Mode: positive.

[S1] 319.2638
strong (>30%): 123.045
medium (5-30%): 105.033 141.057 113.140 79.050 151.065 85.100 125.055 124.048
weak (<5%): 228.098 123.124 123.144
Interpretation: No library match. Tentative formulas, best first: C21H35O2+, score 0.62. Top candidate: [M+H]+ of C21H34O2. If C21H35O2+: peaks explained: 123.045 C7H7O2+, 105.033 C7H5O+, 85.100 C6H13+. Elutes at 9.3 min.

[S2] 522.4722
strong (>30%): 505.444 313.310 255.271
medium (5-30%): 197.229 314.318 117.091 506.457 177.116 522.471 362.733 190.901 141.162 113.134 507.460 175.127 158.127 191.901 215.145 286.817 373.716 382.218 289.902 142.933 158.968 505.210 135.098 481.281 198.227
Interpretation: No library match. No confident formula. Neutral losses: NH3 to 505.444. Fragments with one fitting formula: 141.162 C10H21+. Elutes at 9.2 min.

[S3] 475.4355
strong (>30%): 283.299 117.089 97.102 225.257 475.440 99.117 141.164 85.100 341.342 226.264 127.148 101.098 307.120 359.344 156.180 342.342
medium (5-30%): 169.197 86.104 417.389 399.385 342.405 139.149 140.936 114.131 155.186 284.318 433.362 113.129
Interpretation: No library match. No confident formula. Fragments with one fitting formula: 141.164 C10H21+, 139.149 C10H19+, 127.148 C9H19+, 99.117 C7H15+, 97.102 C7H13+, 85.100 C6H13+. Elutes at 9.5 min.

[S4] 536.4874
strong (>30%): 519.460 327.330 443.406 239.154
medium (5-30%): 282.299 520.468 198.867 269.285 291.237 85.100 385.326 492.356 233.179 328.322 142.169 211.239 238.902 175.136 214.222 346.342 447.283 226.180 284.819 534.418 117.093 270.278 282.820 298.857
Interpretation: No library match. No confident formula. Neutral losses: NH3 to 519.460. Fragments with one fitting formula: 85.100 C6H13+. Elutes at 9.5 min.

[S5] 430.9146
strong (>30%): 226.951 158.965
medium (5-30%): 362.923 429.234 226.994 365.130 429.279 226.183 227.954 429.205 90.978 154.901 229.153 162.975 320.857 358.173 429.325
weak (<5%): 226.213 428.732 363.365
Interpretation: Reads as inorganic or metal-containing ion. Elutes at 9.9 min.

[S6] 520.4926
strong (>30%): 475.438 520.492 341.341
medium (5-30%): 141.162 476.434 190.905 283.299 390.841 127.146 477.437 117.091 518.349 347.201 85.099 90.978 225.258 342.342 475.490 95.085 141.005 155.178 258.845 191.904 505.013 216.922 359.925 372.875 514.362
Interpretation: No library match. No confident formula. Fragments with one fitting formula: 155.178 C11H23+, 141.162 C10H21+. Elutes at 9.5 min.

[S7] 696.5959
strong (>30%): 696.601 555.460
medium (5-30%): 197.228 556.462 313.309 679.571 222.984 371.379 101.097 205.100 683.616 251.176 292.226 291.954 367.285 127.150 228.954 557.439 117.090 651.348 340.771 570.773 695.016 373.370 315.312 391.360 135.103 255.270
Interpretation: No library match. No confident formula. Neutral losses: NH3 to 679.571. Fragments with one fitting formula: 101.097 C6H13O+. Elutes at 9.9 min.

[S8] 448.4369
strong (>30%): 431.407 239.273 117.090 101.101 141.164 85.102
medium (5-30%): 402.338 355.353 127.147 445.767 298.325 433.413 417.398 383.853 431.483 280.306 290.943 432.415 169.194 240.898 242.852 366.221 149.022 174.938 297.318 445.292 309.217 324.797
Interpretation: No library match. No confident formula. Neutral losses: NH3 to 431.407. Fragments with one fitting formula: 169.194 C12H25+, 141.164 C10H21+, 127.147 C9H19+, 85.102 C6H13+. Elutes at 9.7 min.

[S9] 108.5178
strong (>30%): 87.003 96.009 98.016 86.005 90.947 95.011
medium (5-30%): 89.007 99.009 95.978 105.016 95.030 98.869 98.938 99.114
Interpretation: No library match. No confident formula. Elutes at 10.0 min.

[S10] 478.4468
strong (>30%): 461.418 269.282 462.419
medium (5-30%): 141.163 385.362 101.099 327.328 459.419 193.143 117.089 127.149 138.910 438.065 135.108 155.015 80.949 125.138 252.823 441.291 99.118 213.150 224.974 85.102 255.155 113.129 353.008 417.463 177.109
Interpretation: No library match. No confident formula. Neutral losses: NH3 to 461.418. Fragments with one fitting formula: 141.163 C10H21+, 127.149 C9H19+, 99.118 C7H15+, 85.102 C6H13+. Elutes at 9.2 min.

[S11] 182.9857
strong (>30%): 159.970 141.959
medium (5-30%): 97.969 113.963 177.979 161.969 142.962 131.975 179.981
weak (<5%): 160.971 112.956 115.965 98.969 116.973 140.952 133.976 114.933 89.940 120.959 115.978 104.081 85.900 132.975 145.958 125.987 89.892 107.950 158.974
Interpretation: Reads as inorganic or metal-containing ion. Elutes at 10.0 min.

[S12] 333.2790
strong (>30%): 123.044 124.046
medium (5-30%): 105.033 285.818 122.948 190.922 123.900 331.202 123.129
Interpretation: Best ion formula, uncertain: C22H37O2+. Elutes at 9.6 min.
Peak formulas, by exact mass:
- 123.044 C7H7O2+
- 105.033 C7H5O+
Candidates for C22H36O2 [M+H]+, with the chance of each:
- pentadecyl benzoate, CCCCCCCCCCCCCCCOC(=O)c1ccccc1 (0.43)
- other (0.57)

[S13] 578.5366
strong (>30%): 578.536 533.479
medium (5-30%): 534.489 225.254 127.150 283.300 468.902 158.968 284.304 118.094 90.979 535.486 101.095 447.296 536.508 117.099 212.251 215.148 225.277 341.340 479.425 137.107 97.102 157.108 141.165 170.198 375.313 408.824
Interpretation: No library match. No confident formula. Neutral losses: C2H7N to 533.479. Fragments with one fitting formula: 97.102 C7H13+. Elutes at 9.8 min.

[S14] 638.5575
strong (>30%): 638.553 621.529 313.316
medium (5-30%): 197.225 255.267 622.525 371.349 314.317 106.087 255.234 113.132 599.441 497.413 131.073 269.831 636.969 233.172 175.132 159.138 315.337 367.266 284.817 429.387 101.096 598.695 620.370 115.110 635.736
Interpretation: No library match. No confident formula. Neutral losses: NH3 to 621.529. Fragments with one fitting formula: 113.132 C8H17+, 106.087 C4H12NO2+. Elutes at 9.6 min.

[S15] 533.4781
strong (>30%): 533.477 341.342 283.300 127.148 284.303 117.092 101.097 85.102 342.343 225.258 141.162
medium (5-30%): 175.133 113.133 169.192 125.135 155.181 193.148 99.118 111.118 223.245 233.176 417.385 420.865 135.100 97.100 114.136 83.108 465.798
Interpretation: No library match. Tentative formulas, best first: C31H65O6+, score 0.58. Top candidate: [M+H]+ of C31H64O6. If C31H65O6+: assigned ions: 341.342 C22H45O2+, 283.300 C19H39O+, 233.176 C12H25O4+, 225.258 C16H33+, 175.133 C9H19O3+, 141.162 C10H21+, 135.100 C6H15O3+, 127.148 C9H19+, 117.092 C6H13O2+, 113.133 C8H17+, 111.118 C8H15+, 101.097 C6H13O+, 99.118 C7H15+, 97.100 C7H13+, 85.102 C6H13+. Elutes at 9.7 min.

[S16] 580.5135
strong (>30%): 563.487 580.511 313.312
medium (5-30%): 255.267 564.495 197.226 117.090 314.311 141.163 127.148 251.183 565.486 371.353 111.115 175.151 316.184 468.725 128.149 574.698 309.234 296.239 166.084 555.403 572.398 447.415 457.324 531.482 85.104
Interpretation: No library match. Tentative formulas, best first: C36H70NO2S+, score 0.77. If C36H70NO2S+: peaks explained: 563.487 C36H67O2S+, 313.312 C20H41O2+, 255.267 C17H35O+, 251.183 C16H27S+, 197.226 C14H29+, 175.151 C10H23S+, 141.163 C10H21+, 127.148 C9H19+, 117.090 C6H13O2+, 111.115 C8H15+. Neutral losses: NH3 to 563.487. Elutes at 9.4 min.

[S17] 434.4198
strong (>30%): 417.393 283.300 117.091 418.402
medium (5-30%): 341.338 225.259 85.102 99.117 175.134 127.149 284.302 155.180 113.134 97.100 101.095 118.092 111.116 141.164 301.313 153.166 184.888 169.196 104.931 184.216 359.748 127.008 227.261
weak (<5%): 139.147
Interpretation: Tentatively 1-[1-(1-hexadecoxypropan-2-yloxy)propan-2-yloxy]propan-2-ol, CCCCCCCCCCCCCCCCOCC(C)OCC(C)OCC(C)O or a related isomer (C25H52O4, [M+NH4]+). Elutes at 9.2 min.
Peak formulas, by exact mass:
- 417.393 C25H53O4+
- 341.338 C22H45O2+
- 225.259 C16H33+
- 169.196 C12H25+
- 155.180 C11H23+
- 141.164 C10H21+
- 139.147 C10H19+
- 127.149 C9H19+
- 117.091 C6H13O2+
- 111.116 C8H15+
- 101.095 C6H13O+
- 99.117 C7H15+
- 97.100 C7H13+
- 85.102 C6H13+
Candidates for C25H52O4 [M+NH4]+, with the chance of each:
- 1-[1-(1-hexadecoxypropan-2-yloxy)propan-2-yloxy]propan-2-ol, CCCCCCCCCCCCCCCCOCC(C)OCC(C)OCC(C)O (0.41)
- 2-[2-(2-hexadecoxypropoxy)propoxy]propan-1-ol, CCCCCCCCCCCCCCCCOC(C)COC(C)COC(C)CO (0.08)
- other (0.51)

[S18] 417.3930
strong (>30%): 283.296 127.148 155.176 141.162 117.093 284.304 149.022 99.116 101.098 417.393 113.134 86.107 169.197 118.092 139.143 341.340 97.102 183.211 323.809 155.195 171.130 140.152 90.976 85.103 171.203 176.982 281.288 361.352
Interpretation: The ion is C25H53O4+. This ion alone may not settle the call. Some main peaks are unassigned, so the spectrum may be mixed. Elutes at 9.2 min.

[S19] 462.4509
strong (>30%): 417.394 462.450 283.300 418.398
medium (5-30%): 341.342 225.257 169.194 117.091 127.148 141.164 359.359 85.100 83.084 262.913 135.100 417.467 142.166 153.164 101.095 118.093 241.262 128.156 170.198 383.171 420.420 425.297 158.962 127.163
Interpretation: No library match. No confident formula. Neutral losses: C2H7N to 417.394. Fragments with one fitting formula: 169.194 C12H25+, 153.164 C11H21+, 141.164 C10H21+, 135.100 C6H15O3+, 127.148 C9H19+, 85.100 C6H13+, 83.084 C6H11+. Elutes at 9.3 min.

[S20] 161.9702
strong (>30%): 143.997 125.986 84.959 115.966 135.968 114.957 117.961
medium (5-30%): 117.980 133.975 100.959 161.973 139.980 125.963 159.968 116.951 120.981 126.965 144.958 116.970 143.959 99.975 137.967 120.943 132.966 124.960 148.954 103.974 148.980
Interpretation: Reads as inorganic or metal-containing ion. A better scan would help confirm this. Elutes at 10.0 min.

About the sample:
Species named by the depositors: Homo sapiens
Mass spectrometer: maXis
Study design: Personal beauty products brought in by volunteers were analysed by LC-MS/MS to catalogue ingredients that later appear on skin. The products were sampled before the study (T0) and when volunteers returned to their normal routine (weeks 7-9). Each run is one product from one volunteer.
Method: UPLC-Q-TOF maXis positive mode
Material: personal beauty product
Data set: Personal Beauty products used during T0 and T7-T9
